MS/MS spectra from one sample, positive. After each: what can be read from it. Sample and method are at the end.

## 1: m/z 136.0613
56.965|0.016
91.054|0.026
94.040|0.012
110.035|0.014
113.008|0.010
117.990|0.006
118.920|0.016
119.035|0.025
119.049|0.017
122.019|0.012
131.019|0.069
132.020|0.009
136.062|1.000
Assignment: Composition C5H6N5+; not identified further. Retention time: 0.3 min.

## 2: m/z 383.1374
60.081|0.260 C3H10N+
83.060|0.049 C4H7N2+
111.055|0.767 C5H7N2O+
125.017|0.163 C5H5N2S+
126.024|0.052
127.032|0.253 C5H7N2S+
136.039|0.053 C7H6NO2+
137.023|0.057 C7H5O3+
154.050|0.274 C7H8NO3+
166.133|0.048 C9H16N3+
170.027|0.050 C7H8NO2S+
185.098|0.054
262.064|0.060 C12H12N3O2S+
280.074|0.522 C12H14N3O3S+
339.148|1.000 C15H23N4O3S+
340.151|0.086
383.138|0.071 C16H23N4O5S+ (precursor)
Assignment: C16H23N4O5S+; most likely C16H22N4O5S as [M+H]+. No structure assigned. Confidence 0.74. Retention time: 0.3 min.

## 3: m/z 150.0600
56.050|0.933 C3H6N+
61.011|0.314 C2H5S+
74.024|0.048 C2H4NO2+
74.060|0.068 C3H8NO+
87.026|0.104 C4H7S+
90.903|0.069
98.984|0.103
102.055|0.304 C4H8NO2+
104.053|1.000 C4H10NS+
122.984|0.052
131.930|0.042
133.032|0.742 C5H9O2S+
150.056|0.165 C5H12NO2S+ (precursor)
Assignment: C5H12NO2S+; most likely C5H11NO2S as [M+H]+. No structure assigned. Confidence 0.85. Retention time: 0.3 min.
Ranked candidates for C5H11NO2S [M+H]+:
- Methionine, CSCCC(N)C(=O)O (0.15)
- something else (0.85)

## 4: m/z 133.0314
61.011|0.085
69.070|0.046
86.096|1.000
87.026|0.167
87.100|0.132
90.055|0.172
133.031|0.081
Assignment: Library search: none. No confident formula. Precursor loses CH2O2 to 87.026. Retention time: 0.3 min.

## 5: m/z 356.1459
60.081|0.051 C3H10N+
86.096|0.182 C5H12N+
104.107|1.000 C5H14NO+
125.000|0.066 C2H6O4P+
173.080|0.057 C8H13O4+
184.073|0.921 C5H15NO4P+
356.146|0.186 C13H27NO8P+ (precursor)
Assignment: Tentatively the lipid LPC 5:1;O (C13H26NO8P, [M+H]+). Confidence 0.90. Retention time: 0.4 min.

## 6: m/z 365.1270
67.042|0.062
125.017|0.479 C5H5N2S+
127.032|0.054 C5H7N2S+
152.056|0.321
153.061|0.099
262.064|1.000 C12H12N3O2S+
263.067|0.081
306.053|0.042 C13H12N3O4S+
321.137|0.491 C15H21N4O2S+
322.140|0.059
365.128|0.080 C16H21N4O4S+ (precursor)
Assignment: Ion formula probably C16H21N4O4S+. Confidence 0.82. Retention time: 0.4 min.
Ranked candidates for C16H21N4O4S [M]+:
- C[N+](C)(C)C(Cc1cnc(SCc2ccc([N+](=O)[O-])cc2)[nH]1)C(=O)O (in silico) (0.20)
- something else (0.80)

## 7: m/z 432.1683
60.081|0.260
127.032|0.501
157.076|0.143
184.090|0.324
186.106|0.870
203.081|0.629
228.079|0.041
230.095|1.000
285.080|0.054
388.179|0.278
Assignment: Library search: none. No confident formula. Precursor loses CO2 to 388.179. Small ions: 157.076 C10H9N2+, 60.081 C3H10N+. Retention time: 0.4 min.

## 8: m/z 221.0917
130.065|0.201 C9H8N+
132.044|0.078 C8H6NO+
157.076|0.117 C10H9N2+
158.060|0.392 C10H8NO+
175.086|1.000 C10H11N2O+
204.065|0.050 C11H10NO3+
221.092|0.190 C11H13N2O3+ (precursor)
Assignment: Tentatively Oxindolylalanine, NC(CC1C(=O)Nc2ccccc21)C(=O)O (C11H12N2O3, [M+H]+). Confidence 0.64. Retention time: 0.4 min.
Ranked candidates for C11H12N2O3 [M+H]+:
- Oxindolylalanine, NC(CC1C(=O)Nc2ccccc21)C(=O)O (0.64)
- O=C(O)C1CC2c3ccccc3NOC2N1 (0.04)
- 2-(3-amino-2-oxo-3,4-dihydro-1H-quinolin-4-yl)acetic acid, NC1C(=O)Nc2ccccc2C1CC(=O)O (0.04)
- O=C(O)C1CC2(O)c3ccccc3NC2N1 (0.03)
- something else (0.25)

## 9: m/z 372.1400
60.081|0.045 C3H10N+
86.096|0.253 C5H12N+
104.107|0.937 C5H14NO+
184.073|1.000 C5H15NO4P+
372.140|0.154 C13H27NO9P+ (precursor)
Assignment: C13H27NO9P+; most likely C13H26NO9P as [M+H]+. No structure assigned. Confidence 0.97. Retention time: 0.4 min.

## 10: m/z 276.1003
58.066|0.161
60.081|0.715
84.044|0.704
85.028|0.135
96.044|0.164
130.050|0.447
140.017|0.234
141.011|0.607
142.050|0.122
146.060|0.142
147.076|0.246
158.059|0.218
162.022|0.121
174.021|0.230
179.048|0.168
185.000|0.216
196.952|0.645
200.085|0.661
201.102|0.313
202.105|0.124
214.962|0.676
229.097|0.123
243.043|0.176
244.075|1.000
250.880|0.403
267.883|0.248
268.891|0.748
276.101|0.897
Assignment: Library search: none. No confident formula. Precursor loses CH4O to 244.075. Small ions: 147.076 C5H11N2O3+, 142.050 C6H8NO3+, 130.050 C5H8NO3+, 96.044 C5H6NO+, 85.028 C4H5O2+, 84.044 C4H6NO+, 60.081 C3H10N+, 58.066 C3H8N+. Possible markers: 84.044 (glutamate or glutamine fragment). Retention time: 0.4 min.

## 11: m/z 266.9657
98.984|0.253 H4O4P+
140.994|1.000 C2H6O5P+
168.989|0.910 C3H6O6P+
248.955|0.044 C3H7O9P2+
Assignment: Likely 2,3-Bisphosphoglyceric acid, O=C(O)C(COP(=O)(O)O)OP(=O)(O)O (C3H8O10P2, [M+H]+). Confidence 0.77. Retention time: 0.4 min.
Ranked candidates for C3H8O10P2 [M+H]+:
- 2,3-Bisphosphoglyceric acid, O=C(O)C(COP(=O)(O)O)OP(=O)(O)O (0.77)
- 1,3-Bisphosphoglyceric acid, O=C(OP(=O)(O)O)C(O)COP(=O)(O)O (0.09)
- (1,2-dihydroxy-3-oxo-3-phosphonooxypropyl)phosphonic acid, O=C(OP(=O)(O)O)C(O)C(O)P(=O)(O)O (0.03)
- something else (0.11)

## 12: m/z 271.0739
134.060|0.140 C8H8NO+
136.062|0.061
139.050|0.410 C6H7N2O2+
140.034|0.050 C6H6NO3+
150.055|0.193 C8H8NO2+
152.070|1.000 C8H10NO2+
163.087|0.046 C9H11N2O+
176.095|0.277 C10H12N2O+•
191.081|0.042 C10H11N2O2+
207.076|0.308 C10H11N2O3+
219.076|0.183 C11H11N2O3+
220.081|0.043
225.085|0.068
227.084|0.159 C10H15N2O2S+
237.087|0.137 C11H13N2O4+
253.082|0.224
271.073|0.241 C11H15N2O4S+ (precursor)
Assignment: Ion formula probably C11H15N2O4S+. Confidence 0.62. Retention time: 0.4 min.
Ranked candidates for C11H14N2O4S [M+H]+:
- Cc1ncc(CO)c(C2NC(C(=O)O)CS2)c1O (0.50)
- something else (0.50)

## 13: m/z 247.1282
72.081|1.000 C4H10N+ valine immonium
84.044|0.431 C4H6NO+
118.086|0.744 C5H12NO2+ (piece *NC(C(=O)O)C(C)C)
130.050|0.180 C5H8NO3+ (piece *C(=O)CCC(N)C(=O)O)
184.096|0.266 C9H14NO3+
230.102|0.162 C10H16NO5+
247.129|0.187 C10H19N2O5+ (precursor)
Assignment: Likely gamma-glutamylvaline, CC(C)C(NC(=O)CCC(N)C(=O)O)C(=O)O (C10H18N2O5, [M+H]+). Confidence 0.71. Retention time: 0.5 min.
Ranked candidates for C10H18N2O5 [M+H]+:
- gamma-glutamylvaline, CC(C)C(NC(=O)CCC(N)C(=O)O)C(=O)O (0.71)
- 2-amino-5-[[(1S)-1-carboxybutyl]amino]-5-oxopentanoic acid, CCCC(NC(=O)CCC(N)C(=O)O)C(=O)O (0.04)
- something else (0.25)

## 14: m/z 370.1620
60.081|0.074 C3H10N+
86.096|0.195 C5H12N+
104.107|0.915 C5H14NO+
184.073|1.000 C5H15NO4P+
267.080|0.151
326.152|0.041
370.162|0.185 C14H29NO8P+ (precursor)
Assignment: Tentatively the lipid LPC 6:1;O (C14H28NO8P, [M+H]+). Confidence 0.85. Retention time: 0.5 min.

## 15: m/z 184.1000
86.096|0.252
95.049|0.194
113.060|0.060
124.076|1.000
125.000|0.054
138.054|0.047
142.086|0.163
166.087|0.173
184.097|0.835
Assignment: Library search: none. No confident formula. Retention time: 0.5 min.

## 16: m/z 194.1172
58.066|0.158 C3H8N+
135.044|0.563 C8H7O2+
136.047|0.027
170.914|0.027
188.924|0.046
194.117|1.000 C11H16NO2+ (precursor)
Assignment: Tentatively (4-carboxyphenyl)methyl-trimethylazanium, C[N+](C)(C)Cc1ccc(C(=O)O)cc1 (C11H16NO2, [M]+). Confidence 0.57. Retention time: 0.6 min.
Ranked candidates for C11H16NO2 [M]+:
- (4-carboxyphenyl)methyl-trimethylazanium, C[N+](C)(C)Cc1ccc(C(=O)O)cc1 (0.57)
- (3-carboxyphenyl)methyl-trimethylazanium, C[N+](C)(C)Cc1cccc(C(=O)O)c1 (0.06)
- something else (0.37)

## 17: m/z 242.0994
83.060|0.043
86.096|0.038 C5H12N+
112.037|0.139 C3H7NNaO2+
136.061|0.042 C4H10NO4+
153.052|0.052 C6H10NaO3+
165.049|0.033
196.144|0.033
224.090|0.131 C9H15NNaO4+
242.100|1.000 C9H17NNaO5+ (precursor)
Assignment: Likely pantothenic acid, CC(C)(CO)C(O)C(=O)NCCC(=O)O (C9H17NO5, [M+Na]+). Confidence 0.85. Retention time: 0.6 min.
Ranked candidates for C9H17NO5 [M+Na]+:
- pantothenic acid, CC(C)(CO)C(O)C(=O)NCCC(=O)O (0.85)
- something else (0.15)

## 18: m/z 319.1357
115.036|0.115 C3H8NaO3+
227.089|1.000 C9H16NaO5+
250.880|0.103
268.890|0.158
319.136|0.857 C12H24NaO8+ (precursor)
Assignment: Ion formula probably C12H24NaO8+. A better scan would help confirm this. Confidence 0.72. Retention time: 0.6 min.

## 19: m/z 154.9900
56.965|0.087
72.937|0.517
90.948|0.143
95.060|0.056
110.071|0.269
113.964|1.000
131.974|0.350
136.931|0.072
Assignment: Likely inorganic or metal-containing ion. Confidence 0.80. Retention time: 0.6 min.

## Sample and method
Source: Mus musculus
Mass spectrometer: Q Exactive
Preparation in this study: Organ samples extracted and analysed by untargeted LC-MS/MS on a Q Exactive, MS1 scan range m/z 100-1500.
Run details: sex: female; material: blood
Title: ABX 3D Mouse Plates 22-28
Tags: 3DMouse
Accession: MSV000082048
